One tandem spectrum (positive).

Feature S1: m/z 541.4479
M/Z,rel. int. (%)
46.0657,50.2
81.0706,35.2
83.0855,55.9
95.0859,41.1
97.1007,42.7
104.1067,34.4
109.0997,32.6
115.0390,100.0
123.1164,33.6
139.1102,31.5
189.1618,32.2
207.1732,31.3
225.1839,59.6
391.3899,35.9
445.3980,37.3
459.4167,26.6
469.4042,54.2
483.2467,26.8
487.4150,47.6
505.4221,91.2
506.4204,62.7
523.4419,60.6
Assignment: Neutral losses: 3 H2O to 487.4150. Fragments with one fitting formula: 123.1164 C9H15+, 115.0390 C5H7O3+, 104.1067 C5H14NO+, 97.1007 C7H13+, 83.0855 C6H11+. Often a marker: 104.1067 (choline); isomers are possible.

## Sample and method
Organism: Homo sapiens
Acquired on: 6545 Q-TOF LC/MS
Dataset: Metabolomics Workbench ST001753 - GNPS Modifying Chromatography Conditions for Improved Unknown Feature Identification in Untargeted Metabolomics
